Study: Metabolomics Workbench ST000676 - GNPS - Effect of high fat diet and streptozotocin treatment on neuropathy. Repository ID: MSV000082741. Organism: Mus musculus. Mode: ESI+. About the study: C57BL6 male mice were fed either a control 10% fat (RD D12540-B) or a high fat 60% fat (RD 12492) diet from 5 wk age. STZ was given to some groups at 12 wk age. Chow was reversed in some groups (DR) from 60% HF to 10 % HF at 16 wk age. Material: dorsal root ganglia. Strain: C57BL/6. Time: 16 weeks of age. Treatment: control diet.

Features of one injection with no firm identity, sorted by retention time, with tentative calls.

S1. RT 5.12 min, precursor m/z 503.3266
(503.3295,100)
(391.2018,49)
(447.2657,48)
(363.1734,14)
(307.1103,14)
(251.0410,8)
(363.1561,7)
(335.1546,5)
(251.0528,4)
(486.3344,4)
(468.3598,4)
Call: Best ion formula, uncertain: C30H48O4P+. Estimated probability 0.64.
Possible structures for C30H47O4P [M+H]+ (probability): bis(2,4-ditert-butylphenyl) ethyl phosphate, CCOP(=O)(Oc1ccc(C(C)(C)C)cc1C(C)(C)C)Oc1ccc(C(C)(C)C)cc1C(C)(C)C (44%); bis(4-tert-butyl-2-pentylphenyl) hydrogen phosphate, CCCCCc1cc(C(C)(C)C)ccc1OP(=O)(O)Oc1ccc(C(C)(C)C)cc1CCCCC (3%); something else (53%)
Peak assignments: 307.1103 C16H20O4P+; 363.1734 C20H28O4P+; 391.2018 C22H32O4P+; 447.2657 C26H40O4P+ (loss of C4H8); 503.3295 C30H48O4P+ (precursor)

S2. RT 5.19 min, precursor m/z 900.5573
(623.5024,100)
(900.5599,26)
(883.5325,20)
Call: Likely formula C47H79O13P ([M+NH4]+, ion C47H83NO13P+). Estimated probability 0.90.
Peak assignments: 883.5325 C47H80O13P+ (loss of NH3); 900.5599 C47H83NO13P+ (precursor)

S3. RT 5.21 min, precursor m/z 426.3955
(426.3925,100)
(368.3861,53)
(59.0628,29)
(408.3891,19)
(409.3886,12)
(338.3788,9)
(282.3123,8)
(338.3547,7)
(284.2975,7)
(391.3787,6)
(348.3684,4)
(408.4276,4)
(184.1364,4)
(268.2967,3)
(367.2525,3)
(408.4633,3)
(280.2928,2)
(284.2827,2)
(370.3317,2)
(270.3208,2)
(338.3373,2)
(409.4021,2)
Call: Best ion formula, uncertain: C26H52NO3+. This scan alone may not settle the call.

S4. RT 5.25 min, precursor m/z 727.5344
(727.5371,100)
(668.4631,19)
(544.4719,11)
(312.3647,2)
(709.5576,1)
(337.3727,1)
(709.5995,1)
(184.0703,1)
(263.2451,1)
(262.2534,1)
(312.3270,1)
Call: Probably SM 33:1;O3, C38H77N2O7P, as [M+Na]+. Estimated probability 0.83.
Peak assignments: 263.2451 C15H32N2Na+; 668.4631 C35H68NNaO7P+ (loss of C3H9N); 727.5371 C38H77N2NaO7P+ (precursor)

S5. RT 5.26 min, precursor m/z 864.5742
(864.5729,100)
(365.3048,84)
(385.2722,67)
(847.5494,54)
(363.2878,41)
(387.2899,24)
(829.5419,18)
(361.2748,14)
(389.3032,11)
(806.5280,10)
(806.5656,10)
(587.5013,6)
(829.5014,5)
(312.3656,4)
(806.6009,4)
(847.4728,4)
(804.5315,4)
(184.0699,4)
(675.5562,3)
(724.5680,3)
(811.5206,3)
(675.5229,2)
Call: Best ion formula, uncertain: C48H83NO10P+.
Peak assignments: 361.2748 C23H37O3+; 363.2878 C23H39O3+; 365.3048 C23H41O3+; 387.2899 C25H39O3+; 389.3032 C25H41O3+; 587.5013 C38H67O4+; 675.5562 C42H75O6+; 806.5280 C45H77NO9P+ (loss of C3H6O); 806.5656 C46H81NO8P+ (loss of C2H2O2); 847.5494 C48H80O10P+ (loss of NH3); 864.5729 C48H83NO10P+ (precursor)

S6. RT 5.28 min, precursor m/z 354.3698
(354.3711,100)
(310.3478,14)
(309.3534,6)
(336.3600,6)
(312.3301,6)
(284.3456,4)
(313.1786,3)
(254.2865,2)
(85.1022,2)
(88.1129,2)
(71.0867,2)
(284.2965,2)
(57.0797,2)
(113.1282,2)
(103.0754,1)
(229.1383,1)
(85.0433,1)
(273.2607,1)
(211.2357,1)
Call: Precursor loses H2O to 336.3600. Small ions: 103.0754 C5H11O2+, 88.1129 C5H14N+.

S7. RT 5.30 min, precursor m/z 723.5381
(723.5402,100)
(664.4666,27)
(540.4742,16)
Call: A weak lead: SM 34:2;O2, C39H77N2O6P, [M+Na]+. Estimated probability 0.56.
Peak assignments: 664.4666 C36H68NNaO6P+ (loss of C3H9N); 723.5402 C39H77N2NaO6P+ (precursor)

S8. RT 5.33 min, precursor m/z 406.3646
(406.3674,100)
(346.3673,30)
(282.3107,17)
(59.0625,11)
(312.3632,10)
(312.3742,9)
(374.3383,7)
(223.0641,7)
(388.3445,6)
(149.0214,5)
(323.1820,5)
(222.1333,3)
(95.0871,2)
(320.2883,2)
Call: Composition C24H49NNaO2+; not identified further. This ion alone may not settle the call.

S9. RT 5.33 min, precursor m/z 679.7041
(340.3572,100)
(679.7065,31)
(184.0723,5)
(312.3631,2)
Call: The ion at 340.3572 would be the monomer if this is a proton-bound dimer. Formula candidates: C44H91N2O2+, score 0.15.

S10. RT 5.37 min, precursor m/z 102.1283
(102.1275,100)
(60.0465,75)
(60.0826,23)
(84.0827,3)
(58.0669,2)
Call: Best ion formula, uncertain: C6H16N+.

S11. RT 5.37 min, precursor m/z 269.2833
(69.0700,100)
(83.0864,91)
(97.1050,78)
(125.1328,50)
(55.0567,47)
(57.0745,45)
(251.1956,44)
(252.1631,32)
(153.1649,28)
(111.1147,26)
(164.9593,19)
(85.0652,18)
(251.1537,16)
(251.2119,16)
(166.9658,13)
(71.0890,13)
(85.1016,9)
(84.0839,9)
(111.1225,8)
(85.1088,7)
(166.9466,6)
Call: Best ion formula, uncertain: C18H37O+. This scan alone may not settle the call.

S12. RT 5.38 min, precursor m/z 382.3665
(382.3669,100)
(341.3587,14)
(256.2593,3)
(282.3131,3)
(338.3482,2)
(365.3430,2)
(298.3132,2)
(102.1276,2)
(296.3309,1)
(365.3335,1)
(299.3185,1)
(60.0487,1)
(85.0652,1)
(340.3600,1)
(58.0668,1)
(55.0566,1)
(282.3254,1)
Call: Best ion formula, uncertain: C24H48NO2+. This scan alone may not settle the call.

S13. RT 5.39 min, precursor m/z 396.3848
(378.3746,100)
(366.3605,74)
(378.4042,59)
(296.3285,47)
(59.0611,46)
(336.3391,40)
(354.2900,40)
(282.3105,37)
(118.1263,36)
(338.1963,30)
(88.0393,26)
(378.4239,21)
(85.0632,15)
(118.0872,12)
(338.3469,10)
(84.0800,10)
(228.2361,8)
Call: Precursor loses H2O to 378.3746. Small ions: 88.0393 C3H6NO2+, 84.0800 C5H10N+, 59.0611 C2H7N2+.

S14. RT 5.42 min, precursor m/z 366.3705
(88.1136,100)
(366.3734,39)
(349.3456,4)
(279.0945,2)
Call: Composition C24H48NO+; not identified further. This scan alone may not settle the call. Some main peaks are unassigned, so the spectrum may be mixed.

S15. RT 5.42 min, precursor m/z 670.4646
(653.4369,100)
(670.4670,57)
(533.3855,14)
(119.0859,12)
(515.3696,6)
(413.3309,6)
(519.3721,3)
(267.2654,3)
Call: Precursor loses NH3 to 653.4369. Small ions: 119.0859 C9H11+.

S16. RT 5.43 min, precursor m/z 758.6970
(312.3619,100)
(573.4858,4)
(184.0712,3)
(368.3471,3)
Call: Formula candidates: C44H92N3O6+, score 0.12.

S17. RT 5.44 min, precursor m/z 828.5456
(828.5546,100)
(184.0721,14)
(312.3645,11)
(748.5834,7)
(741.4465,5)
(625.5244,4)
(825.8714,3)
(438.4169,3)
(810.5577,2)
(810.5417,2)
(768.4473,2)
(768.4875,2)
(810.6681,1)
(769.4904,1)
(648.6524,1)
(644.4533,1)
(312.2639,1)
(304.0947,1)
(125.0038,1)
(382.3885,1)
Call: Best ion formula, uncertain: C46H78NNaO8P+. The selected precursor is its M+2 isotope peak.

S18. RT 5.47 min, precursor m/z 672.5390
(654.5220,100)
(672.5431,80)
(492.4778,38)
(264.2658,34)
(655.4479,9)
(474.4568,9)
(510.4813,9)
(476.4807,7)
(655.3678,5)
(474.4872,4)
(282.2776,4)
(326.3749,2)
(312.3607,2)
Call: Composition C38H74NO8+; not identified further. This scan alone may not settle the call.

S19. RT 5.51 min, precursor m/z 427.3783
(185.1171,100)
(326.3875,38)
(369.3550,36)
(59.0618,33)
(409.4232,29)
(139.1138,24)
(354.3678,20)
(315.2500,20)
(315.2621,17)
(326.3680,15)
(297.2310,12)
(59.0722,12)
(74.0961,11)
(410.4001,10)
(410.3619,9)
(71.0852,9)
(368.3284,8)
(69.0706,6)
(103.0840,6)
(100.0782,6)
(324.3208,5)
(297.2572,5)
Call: Small ions: 74.0961 C4H12N+, 71.0852 C5H11+, 69.0706 C5H9+.

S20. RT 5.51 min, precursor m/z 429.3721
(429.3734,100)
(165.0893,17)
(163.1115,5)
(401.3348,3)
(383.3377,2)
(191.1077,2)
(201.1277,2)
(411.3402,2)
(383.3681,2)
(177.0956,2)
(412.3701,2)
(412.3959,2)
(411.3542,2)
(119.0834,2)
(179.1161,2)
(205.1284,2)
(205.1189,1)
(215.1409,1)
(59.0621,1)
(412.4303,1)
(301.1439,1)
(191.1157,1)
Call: Best ion formula, uncertain: C29H49O2+.

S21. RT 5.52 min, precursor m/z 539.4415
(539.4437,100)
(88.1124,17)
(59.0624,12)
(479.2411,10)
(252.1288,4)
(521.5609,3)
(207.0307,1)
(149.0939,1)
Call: Composition C31H59N2O5+; not identified further. This ion alone may not settle the call.

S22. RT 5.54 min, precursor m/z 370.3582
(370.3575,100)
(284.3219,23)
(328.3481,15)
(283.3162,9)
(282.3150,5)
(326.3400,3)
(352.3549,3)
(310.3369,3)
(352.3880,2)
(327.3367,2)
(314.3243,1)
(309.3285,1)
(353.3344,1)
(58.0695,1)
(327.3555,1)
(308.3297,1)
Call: Precursor loses C2H2O to 328.3481, C2H4O2 to 310.3369.
